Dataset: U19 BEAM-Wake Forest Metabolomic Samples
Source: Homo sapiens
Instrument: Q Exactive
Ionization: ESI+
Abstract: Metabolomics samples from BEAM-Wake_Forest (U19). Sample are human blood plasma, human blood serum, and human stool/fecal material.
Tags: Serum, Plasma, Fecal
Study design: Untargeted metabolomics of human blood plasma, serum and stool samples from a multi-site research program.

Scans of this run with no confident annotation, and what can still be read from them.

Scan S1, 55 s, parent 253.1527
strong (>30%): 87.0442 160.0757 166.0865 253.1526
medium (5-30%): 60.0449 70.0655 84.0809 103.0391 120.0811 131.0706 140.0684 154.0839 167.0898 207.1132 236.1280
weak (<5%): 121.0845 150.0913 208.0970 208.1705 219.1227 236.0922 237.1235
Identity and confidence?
Ion C11H22N2NaO3+, likely [M+Na]+ of C11H22N2O3; structure open. Likely class: Carboxylic acids and derivatives. (p = 0.89).
Peak formulas, by exact mass: 253.1526: precursor; 166.0865: C9H12NO2+ (loss of C2H10NNaO); 154.0839: C6H13NNaO2+ (loss of C5H9NO); 150.0913: C9H12NO+ (loss of C2H10NNaO2); 140.0684: C5H11NNaO2+ (loss of C6H11NO); 131.0706: C6H11O3+ (loss of C5H11N2Na); 120.0811: C8H10N+ (loss of C3H12NNaO3); 103.0391: C4H7O3+ (loss of C7H15N2Na); 87.0442: C4H7O2+ (loss of C7H15N2NaO); 84.0809: C5H10N+ (loss of C6H12NNaO3); 70.0655: C4H8N+ (loss of C7H14NNaO3); 60.0449: C2H6NO+ (loss of C9H16NNaO2)

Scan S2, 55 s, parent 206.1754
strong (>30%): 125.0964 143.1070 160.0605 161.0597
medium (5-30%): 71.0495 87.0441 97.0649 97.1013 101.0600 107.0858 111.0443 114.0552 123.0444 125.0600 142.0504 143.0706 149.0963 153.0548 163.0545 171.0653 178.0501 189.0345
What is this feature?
Ion C10H24NO3+, likely [M+NH4]+ of C10H20O3; structure open.

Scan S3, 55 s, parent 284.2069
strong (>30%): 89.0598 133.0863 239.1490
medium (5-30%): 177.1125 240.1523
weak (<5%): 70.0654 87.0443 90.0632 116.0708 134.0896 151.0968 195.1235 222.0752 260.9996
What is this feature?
[M+NH4]+ of C12H26O6; best candidate, uncertain: 3,6,9,12,15-Pentaoxaheptadecan-1-ol, CCOCCOCCOCCOCCOCCO. Likely class: Organooxygen compounds. (p = 0.54).
Peak formulas, by exact mass: 239.1490: C10H23O6+ (loss of C2H7N); 151.0968: C6H15O4+ (loss of C6H15NO2); 133.0863: C6H13O3+ (loss of C6H17NO3); 89.0598: C4H9O2+ (loss of C8H21NO4)
Structure candidates for C12H26O6 [M+NH4]+, most likely first: 3,6,9,12,15-Pentaoxaheptadecan-1-ol, CCOCCOCCOCCOCCOCCO (54%); something else (46%)

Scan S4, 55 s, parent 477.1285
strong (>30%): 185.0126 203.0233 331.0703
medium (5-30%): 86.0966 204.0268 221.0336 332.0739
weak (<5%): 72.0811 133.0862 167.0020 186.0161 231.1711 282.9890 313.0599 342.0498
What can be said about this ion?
Reads as metal adduct ion. (p = 0.73)

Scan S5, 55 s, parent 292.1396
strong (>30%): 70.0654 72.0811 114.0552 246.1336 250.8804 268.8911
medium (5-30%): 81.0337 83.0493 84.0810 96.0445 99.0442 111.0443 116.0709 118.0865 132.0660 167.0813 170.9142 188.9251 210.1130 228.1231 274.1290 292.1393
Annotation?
Tentative composition C12H22NO7+. (p = 0.59).
Peak formulas, by exact mass: 292.1393: precursor; 274.1290: C12H20NO6+ (loss of H2O); 246.1336: C11H20NO5+ (loss of CH2O2); 228.1231: C11H18NO4+ (loss of CH2O2 + H2O); 210.1130: C11H16NO3+ (loss of CH6O4); 132.0660: C5H10NO3+ (loss of C7H12O4); 118.0865: C5H12NO2+ (loss of C7H10O5); 116.0709: C5H10NO2+ (loss of C7H12O5); 114.0552: C5H8NO2+ (loss of C7H14O5); 111.0443: C6H7O2+ (loss of C6H15NO5); 99.0442: C5H7O2+ (loss of C7H15NO5); 96.0445: C5H6NO+ (loss of C7H16O6); 84.0810: C5H10N+; 83.0493: C5H7O+; 81.0337: C5H5O+; 72.0811: C4H10N+; 70.0654: C4H8N+

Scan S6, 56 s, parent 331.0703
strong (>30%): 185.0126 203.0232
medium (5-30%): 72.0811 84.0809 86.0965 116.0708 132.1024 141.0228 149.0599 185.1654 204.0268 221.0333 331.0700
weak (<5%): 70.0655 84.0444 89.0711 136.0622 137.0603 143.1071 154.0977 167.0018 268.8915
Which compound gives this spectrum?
Precursor loses C6H10O4 to 185.0126. Small ions: 116.0708 C5H10NO2+, 86.0965 C5H12N+, 84.0809 C5H10N+, 72.0811 C4H10N+.

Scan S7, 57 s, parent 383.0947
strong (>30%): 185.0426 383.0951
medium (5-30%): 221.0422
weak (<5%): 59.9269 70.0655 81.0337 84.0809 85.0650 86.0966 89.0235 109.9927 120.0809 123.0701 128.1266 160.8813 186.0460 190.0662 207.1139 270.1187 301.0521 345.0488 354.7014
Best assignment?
Ion C15H20NaO10+, likely [M+Na]+ of C15H20O10; structure open. (p = 0.94).
Peak formulas, by exact mass: 383.0951: precursor; 221.0422: C9H10NaO5+ (loss of C6H10O5); 185.0426: C6H10NaO5+ (loss of C9H10O5); 89.0235: C3H5O3+; 85.0650: C5H9O+; 81.0337: C5H5O+
Structure candidates for C15H20O10 [M+Na]+, most likely first: Benzoic acid + 1O, 2MeO, O-Hex, COc1cc(C(=O)OC2OC(CO)C(O)C(O)C2O)cc(OC)c1O (9%); COc1cc(C(=O)OC2OC(CO)C(O)C(O)C2O)cc(O)c1OC (6%); Glucosyringic acid, COc1cc(C(=O)O)cc(OC)c1OC1OC(CO)C(O)C(O)C1O (5%); something else (80%)

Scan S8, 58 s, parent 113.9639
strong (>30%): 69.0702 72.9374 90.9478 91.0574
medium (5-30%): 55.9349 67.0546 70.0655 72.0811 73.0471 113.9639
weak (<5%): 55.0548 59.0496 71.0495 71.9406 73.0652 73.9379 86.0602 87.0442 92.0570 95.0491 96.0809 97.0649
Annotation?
Probably not a sample metabolite as such: iron adduct ion, FeC2H4NO+. (p = 0.97)

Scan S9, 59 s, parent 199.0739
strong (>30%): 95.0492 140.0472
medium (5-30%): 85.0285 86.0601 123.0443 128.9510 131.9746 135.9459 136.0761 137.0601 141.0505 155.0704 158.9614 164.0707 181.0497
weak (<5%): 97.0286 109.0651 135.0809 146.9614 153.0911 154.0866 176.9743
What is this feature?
Small ions: 137.0601 C8H9O2+, 136.0761 C8H10NO+, 123.0443 C7H7O2+, 95.0492 C6H7O+, 85.0285 C4H5O2+.

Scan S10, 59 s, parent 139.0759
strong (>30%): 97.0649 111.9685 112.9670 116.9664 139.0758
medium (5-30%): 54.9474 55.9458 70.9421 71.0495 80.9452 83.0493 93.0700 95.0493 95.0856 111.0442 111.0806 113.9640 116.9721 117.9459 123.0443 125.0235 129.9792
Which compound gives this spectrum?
Tentative composition C8H11O2+. This scan alone may not settle the call. Much of the strong signal is not assigned to this ion.

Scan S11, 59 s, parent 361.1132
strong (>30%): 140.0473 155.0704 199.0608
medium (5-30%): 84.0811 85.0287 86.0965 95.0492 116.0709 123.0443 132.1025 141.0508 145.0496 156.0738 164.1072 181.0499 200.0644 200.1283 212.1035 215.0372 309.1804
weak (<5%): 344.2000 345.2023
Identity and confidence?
Ion C15H21O10+, likely [M+H]+ of C15H20O10; structure open. Likely class: Tannins. (p = 0.98).
Peak formulas, by exact mass: 199.0608: C9H11O5+ (loss of C6H10O5); 181.0499: C9H9O4+ (loss of C6H12O6); 155.0704: C8H11O3+; 145.0496: C6H9O4+; 140.0473: C7H8O3+•; 123.0443: C7H7O2+; 95.0492: C6H7O+; 85.0287: C4H5O2+
Structure candidates for C15H20O10 [M+H]+, most likely first: Benzoic acid + 1O, 2MeO, O-Hex, COc1cc(C(=O)OC2OC(CO)C(O)C(O)C2O)cc(OC)c1O (16%); Glucosyringic acid, COc1cc(C(=O)O)cc(OC)c1OC1OC(CO)C(O)C(O)C1O (7%); COc1cc(C(=O)OC2OC(CO)C(O)C(O)C2O)cc(O)c1OC (4%); something else (73%)

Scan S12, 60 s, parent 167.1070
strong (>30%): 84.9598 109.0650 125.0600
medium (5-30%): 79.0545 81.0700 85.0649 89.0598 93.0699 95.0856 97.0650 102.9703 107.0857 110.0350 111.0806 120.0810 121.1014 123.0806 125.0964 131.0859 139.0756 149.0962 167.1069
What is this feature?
Precursor loses H2O to 149.0962, C2H2O to 125.0964, C3H6 to 125.0600, C2H4O2 to 107.0857. Small ions: 149.0962 C10H13O+, 139.0756 C8H11O2+, 125.0964 C8H13O+, 125.0600 C7H9O2+, 123.0806 C8H11O+, 121.1014 C9H13+, 120.0810 C8H10N+, 111.0806 C7H11O+, 110.0350 C4H4N3O+, 109.0650 C7H9O+, 107.0857 C8H11+, 97.0650 C6H9O+, 95.0856 C7H11+, 93.0699 C7H9+, 89.0598 C4H9O2+, 85.0649 C5H9O+, 81.0700 C6H9+, 79.0545 C6H7+.

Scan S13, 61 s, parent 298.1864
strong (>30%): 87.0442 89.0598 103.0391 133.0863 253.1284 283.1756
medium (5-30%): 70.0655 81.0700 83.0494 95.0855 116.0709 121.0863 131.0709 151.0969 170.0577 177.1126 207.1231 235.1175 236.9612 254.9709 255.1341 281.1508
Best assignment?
Tentative composition C12H28NO7+. (p = 0.80).
Peak formulas, by exact mass: 253.1284: C10H21O7+ (loss of C2H7N); 235.1175: C10H19O6+ (loss of C2H9NO); 207.1231: C9H19O5+ (loss of C3H9NO2); 177.1126: C8H17O4+ (loss of C4H11NO3); 151.0969: C6H15O4+ (loss of C6H13NO3); 133.0863: C6H13O3+ (loss of C6H15NO4); 131.0709: C6H11O3+ (loss of C6H17NO4); 121.0863: C5H13O3+ (loss of C7H15NO4); 103.0391: C4H7O3+ (loss of C8H21NO4); 95.0855: C7H11+; 89.0598: C4H9O2+; 87.0442: C4H7O2+; 83.0494: C5H7O+; 81.0700: C6H9+

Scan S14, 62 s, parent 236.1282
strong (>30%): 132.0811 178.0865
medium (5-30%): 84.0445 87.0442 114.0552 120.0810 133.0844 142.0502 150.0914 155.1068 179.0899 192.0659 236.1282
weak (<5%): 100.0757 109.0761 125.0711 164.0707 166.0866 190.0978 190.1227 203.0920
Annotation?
[M+H]+ of C13H17NO3; best candidate, uncertain: 2-(3-oxobutylamino)-3-phenylpropanoic acid, CC(=O)CCNC(Cc1ccccc1)C(=O)O. Likely class: Carboxylic acids and derivatives. (p = 0.55).
Peak formulas, by exact mass: 236.1282: precursor; 192.0659: C10H10NO3+ (loss of C3H8); 190.1227: C12H16NO+ (loss of CH2O2); 178.0865: C10H12NO2+ (loss of C3H6O); 166.0866: C9H12NO2+ (loss of C4H6O); 155.1068: C9H15O2+ (loss of C4H3NO); 150.0914: C9H12NO+ (loss of C4H6O2); 142.0502: C6H8NO3+ (loss of C7H10); 132.0811: C9H10N+ (loss of C4H8O3); 120.0810: C8H10N+ (loss of C5H8O3); 114.0552: C5H8NO2+ (loss of C8H10O); 87.0442: C4H7O2+ (loss of C9H11NO); 84.0445: C4H6NO+ (loss of C9H12O2)
Structure candidates for C13H17NO3 [M+H]+, most likely first: 2-(3-oxobutylamino)-3-phenylpropanoic acid, CC(=O)CCNC(Cc1ccccc1)C(=O)O (55%); something else (45%)

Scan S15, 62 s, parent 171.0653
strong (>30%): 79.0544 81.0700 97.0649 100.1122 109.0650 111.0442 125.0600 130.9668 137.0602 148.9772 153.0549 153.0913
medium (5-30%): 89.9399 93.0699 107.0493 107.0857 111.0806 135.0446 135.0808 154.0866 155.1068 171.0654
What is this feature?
Precursor loses H2O to 153.0549, CH2O2 to 125.0600, C2H4O2 to 111.0442, C2H2O3 to 97.0649. Small ions: 153.0549 C8H9O3+, 137.0602 C8H9O2+, 125.0600 C7H9O2+, 111.0806 C7H11O+, 111.0442 C6H7O2+, 109.0650 C7H9O+, 107.0493 C7H7O+, 97.0649 C6H9O+, 93.0699 C7H9+, 81.0700 C6H9+, 79.0544 C6H7+.
